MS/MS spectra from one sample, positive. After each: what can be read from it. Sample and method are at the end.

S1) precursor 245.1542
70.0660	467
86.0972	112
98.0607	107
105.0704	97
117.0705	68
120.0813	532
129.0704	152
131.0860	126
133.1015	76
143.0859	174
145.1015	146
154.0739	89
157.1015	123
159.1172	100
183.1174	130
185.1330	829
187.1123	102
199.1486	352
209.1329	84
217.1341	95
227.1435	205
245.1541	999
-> Losses from the precursor: H2O to 227.1435, 2 H2O to 209.1329, CH2O2 to 199.1486, C2H4O2 to 185.1330. By mass alone: 159.1172 C12H15+, 157.1015 C12H13+, 145.1015 C11H13+, 143.0859 C11H11+, 133.1015 C10H13+, 131.0860 C10H11+, 129.0704 C10H9+, 117.0705 C9H9+, 105.0704 C8H9+, 86.0972 C5H12N+. tR 567 s.

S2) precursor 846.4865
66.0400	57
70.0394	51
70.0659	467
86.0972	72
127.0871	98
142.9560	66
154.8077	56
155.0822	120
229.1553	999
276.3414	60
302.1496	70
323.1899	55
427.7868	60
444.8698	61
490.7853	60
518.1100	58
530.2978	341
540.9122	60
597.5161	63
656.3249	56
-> By mass alone: 155.0822 C7H11N2O2+, 127.0871 C6H11N2O+, 86.0972 C5H12N+, 70.0659 C4H8N+. Commonly read as 70.0659 (proline immonium), though other structures fit. tR 567 s.

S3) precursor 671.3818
70.0660	999	C4H8N+
77.9674	47
86.0972	382	C5H12N+
98.0607	71	C5H8NO+
120.8678	41
126.0555	87	C6H8NO2+
183.1498	352	C10H19N2O+
195.1136	55	C10H15N2O2+
211.1447	398	C11H19N2O2+
212.0943	48	C11H10N5+
301.3454	52
308.1982	107	C16H26N3O3+
413.8748	51
444.0911	45
461.2426	193
486.2874	49
524.8593	47
558.2974	438	C25H44N5O7S+
641.5433	61
671.3807	283	precursor
-> Ion C31H55N6O8S+, likely [M+H]+ of C31H54N6O8S; structure open. Likely class: Polypeptides. tR 569 s.

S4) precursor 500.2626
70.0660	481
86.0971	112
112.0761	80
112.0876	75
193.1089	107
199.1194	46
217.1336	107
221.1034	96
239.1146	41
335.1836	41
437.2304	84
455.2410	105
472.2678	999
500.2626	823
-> Losses from the precursor: CO to 472.2678, CH3NO to 455.2410. By mass alone: 112.0876 C5H10N3+, 112.0761 C6H10NO+, 86.0971 C5H12N+. tR 569 s.

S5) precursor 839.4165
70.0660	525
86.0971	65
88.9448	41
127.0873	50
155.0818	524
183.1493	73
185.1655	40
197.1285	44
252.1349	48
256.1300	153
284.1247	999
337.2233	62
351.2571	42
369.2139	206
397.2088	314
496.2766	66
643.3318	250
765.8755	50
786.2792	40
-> By mass alone: 155.0818 C7H11N2O2+, 127.0873 C6H11N2O+, 86.0971 C5H12N+. tR 570 s.

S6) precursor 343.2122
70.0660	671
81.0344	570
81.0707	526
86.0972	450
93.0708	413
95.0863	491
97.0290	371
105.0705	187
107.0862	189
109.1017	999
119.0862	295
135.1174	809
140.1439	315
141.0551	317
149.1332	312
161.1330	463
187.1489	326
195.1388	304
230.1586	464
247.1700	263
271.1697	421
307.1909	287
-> Losses from the precursor: 2 H2O to 307.1909. By mass alone: 161.1330 C12H17+, 149.1332 C11H17+, 141.0551 C7H9O3+, 140.1439 C9H18N+, 135.1174 C10H15+, 119.0862 C9H11+, 109.1017 C8H13+, 107.0862 C8H11+, 105.0705 C8H9+, 97.0290 C5H5O2+, 95.0863 C7H11+, 86.0972 C5H12N+. Commonly read as 86.0972 (leucine or isoleucine immonium), though other structures fit. tR 571 s.

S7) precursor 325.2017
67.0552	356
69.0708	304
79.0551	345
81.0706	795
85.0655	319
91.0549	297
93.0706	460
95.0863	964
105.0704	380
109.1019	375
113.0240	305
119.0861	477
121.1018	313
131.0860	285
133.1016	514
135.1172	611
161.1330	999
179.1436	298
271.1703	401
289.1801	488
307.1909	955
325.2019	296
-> Losses from the precursor: H2O to 307.1909, 2 H2O to 289.1801, 3 H2O to 271.1703, C6H10O4 to 179.1436. By mass alone: 161.1330 C12H17+, 135.1172 C10H15+, 133.1016 C10H13+, 131.0860 C10H11+, 121.1018 C9H13+, 119.0861 C9H11+, 113.0240 C5H5O3+, 109.1019 C8H13+, 105.0704 C8H9+, 95.0863 C7H11+, 93.0706 C7H9+, 91.0549 C7H7+, 85.0655 C5H9O+, 81.0706 C6H9+. Commonly read as 91.0549 (benzyl or tropylium), though other structures fit. tR 571 s.

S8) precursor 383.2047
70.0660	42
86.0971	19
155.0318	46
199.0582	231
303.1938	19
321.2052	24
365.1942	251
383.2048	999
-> Losses from the precursor: H2O to 365.1942. By mass alone: 86.0971 C5H12N+. tR 572 s.

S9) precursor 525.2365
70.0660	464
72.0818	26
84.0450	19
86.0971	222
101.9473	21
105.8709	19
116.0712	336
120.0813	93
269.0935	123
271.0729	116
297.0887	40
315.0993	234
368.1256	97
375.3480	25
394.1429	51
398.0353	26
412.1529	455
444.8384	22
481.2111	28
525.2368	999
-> By mass alone: 120.0813 C8H10N+, 116.0712 C5H10NO2+, 86.0971 C5H12N+. Commonly read as 120.0813 (phenylalanine immonium), 86.0971 (leucine or isoleucine immonium), though other structures fit. tR 573 s.

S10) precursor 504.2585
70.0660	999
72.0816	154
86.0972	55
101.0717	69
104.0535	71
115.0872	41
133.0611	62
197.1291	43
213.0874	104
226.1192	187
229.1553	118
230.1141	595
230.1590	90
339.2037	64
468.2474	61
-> By mass alone: 101.0717 C4H9N2O+, 86.0972 C5H12N+. tR 574 s.

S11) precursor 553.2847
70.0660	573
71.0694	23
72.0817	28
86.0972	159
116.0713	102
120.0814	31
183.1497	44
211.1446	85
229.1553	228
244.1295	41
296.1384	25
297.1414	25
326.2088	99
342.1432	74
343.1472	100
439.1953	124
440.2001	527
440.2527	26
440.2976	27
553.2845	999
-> Best ion formula, uncertain: C27H39N5NaO6+. The selected precursor is its M+1 isotope peak. tR 576 s.

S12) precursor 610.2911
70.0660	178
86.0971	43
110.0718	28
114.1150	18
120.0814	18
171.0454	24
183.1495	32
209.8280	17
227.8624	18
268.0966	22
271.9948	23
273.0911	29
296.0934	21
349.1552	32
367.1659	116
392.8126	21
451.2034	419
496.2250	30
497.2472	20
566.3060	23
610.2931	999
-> By mass alone: 110.0718 C5H8N3+, 86.0971 C5H12N+. tR 576 s.

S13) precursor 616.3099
70.0660	234	C4H8N+
72.0815	21	C4H10N+
83.8685	16
86.0971	27	C5H12N+
98.8586	16
112.0654	16
116.0713	24	C5H10NO2+
136.0762	21	C8H10NO+
136.9577	15
160.9791	15
178.0614	20	C8H8N3O2+
183.1501	16	C10H19N2O+
235.1452	18	C13H19N2O2+
264.0773	18	C15H10N3O2+
264.7104	15
318.3739	16
321.2924	17
329.0157	19
330.9514	17
435.2395	130
570.3063	23
616.3097	999	precursor
-> Ion C27H43N7NaO8+, likely [M+Na]+ of C27H43N7O8; structure open. Another ion of the same compound would help confirm this. tR 578 s.

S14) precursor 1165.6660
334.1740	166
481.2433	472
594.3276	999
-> Best ion formula, uncertain: C60H90N10NaO12+. Another ion of the same compound would help confirm this. Some main peaks are unassigned, so the spectrum may be mixed. tR 578 s.

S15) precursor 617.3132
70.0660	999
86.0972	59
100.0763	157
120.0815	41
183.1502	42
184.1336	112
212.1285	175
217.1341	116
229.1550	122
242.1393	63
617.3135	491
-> By mass alone: 100.0763 C5H10NO+, 86.0972 C5H12N+. tR 578 s.

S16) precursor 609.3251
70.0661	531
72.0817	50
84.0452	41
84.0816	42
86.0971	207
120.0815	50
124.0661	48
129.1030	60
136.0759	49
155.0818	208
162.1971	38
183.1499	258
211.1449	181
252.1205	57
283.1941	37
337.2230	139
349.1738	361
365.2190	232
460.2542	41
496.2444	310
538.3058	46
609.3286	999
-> By mass alone: 155.0818 C7H11N2O2+, 136.0759 C8H10NO+, 129.1030 C6H13N2O+, 120.0815 C8H10N+, 86.0971 C5H12N+, 84.0816 C5H10N+. Commonly read as 86.0971 (leucine or isoleucine immonium), though other structures fit. tR 579 s.

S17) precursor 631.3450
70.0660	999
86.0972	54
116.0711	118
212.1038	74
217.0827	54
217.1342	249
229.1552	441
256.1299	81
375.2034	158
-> By mass alone: 116.0711 C5H10NO2+, 86.0972 C5H12N+. tR 579 s.

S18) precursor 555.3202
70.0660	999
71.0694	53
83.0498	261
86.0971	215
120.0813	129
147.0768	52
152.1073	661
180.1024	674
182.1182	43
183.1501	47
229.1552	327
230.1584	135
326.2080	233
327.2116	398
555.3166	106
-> By mass alone: 152.1073 C9H14NO+, 147.0768 C5H11N2O3+, 120.0813 C8H10N+, 86.0971 C5H12N+, 83.0498 C5H7O+. Commonly read as 86.0971 (leucine or isoleucine immonium), though other structures fit. tR 579 s.

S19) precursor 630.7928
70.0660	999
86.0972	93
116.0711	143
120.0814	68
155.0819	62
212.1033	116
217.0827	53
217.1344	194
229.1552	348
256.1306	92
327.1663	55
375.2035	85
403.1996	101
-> By mass alone: 155.0819 C7H11N2O2+, 120.0814 C8H10N+, 116.0711 C5H10NO2+, 86.0972 C5H12N+. tR 579 s.

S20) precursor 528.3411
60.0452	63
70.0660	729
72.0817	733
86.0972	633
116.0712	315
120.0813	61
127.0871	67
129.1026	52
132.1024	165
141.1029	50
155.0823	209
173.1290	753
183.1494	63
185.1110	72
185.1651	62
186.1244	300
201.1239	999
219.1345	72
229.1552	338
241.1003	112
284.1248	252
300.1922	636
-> By mass alone: 173.1290 C8H17N2O2+, 155.0823 C7H11N2O2+, 132.1024 C6H14NO2+, 129.1026 C6H13N2O+, 127.0871 C6H11N2O+, 120.0813 C8H10N+, 116.0712 C5H10NO2+, 86.0972 C5H12N+. Commonly read as 86.0972 (leucine or isoleucine immonium), though other structures fit. tR 579 s.

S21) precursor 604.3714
70.0660	999	C4H8N+
72.0816	184	C4H10N+
86.0973	208	C5H12N+
110.0719	99	C5H8N3+
115.0873	49	C5H11N2O+
116.0712	148	C5H10NO2+
120.0813	46	C8H10N+
147.0770	58	C5H11N2O3+
166.0616	242	C7H8N3O2+
169.1341	165	C9H17N2O+
183.1498	182	C10H19N2O+
197.1289	124	C10H17N2O2+
211.1446	204	C11H19N2O2+
227.1030	45	C10H15N2O4+
229.1550	287	C11H21N2O3+
248.1246	47	C9H18N3O5+
263.1400	61	C14H19N2O3+
277.1551	51	C15H21N2O3+
279.1457	183
326.2083	107	C16H28N3O4+
505.3031	95	C26H41N4O6+ loss of C5H9NO
555.3145	118
-> Best ion formula, uncertain: C31H50N5O7+. tR 580 s.

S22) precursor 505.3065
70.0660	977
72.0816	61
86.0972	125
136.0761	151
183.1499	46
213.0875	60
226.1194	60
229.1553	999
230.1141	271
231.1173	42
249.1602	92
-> By mass alone: 136.0761 C8H10NO+, 86.0972 C5H12N+. Commonly read as 136.0761 (tyrosine immonium), though other structures fit. tR 580 s.

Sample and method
Organism or sample type: Bacillus amyloliquefaciens
MS platform: Q Exactive
Preparation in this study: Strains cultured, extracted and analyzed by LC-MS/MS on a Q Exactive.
Run details: strain: GZYCT-4
Title: Tiny Earth JGI strains Batch 1
Keywords: Tiny Earth, JGI, Antibiotic Discovery
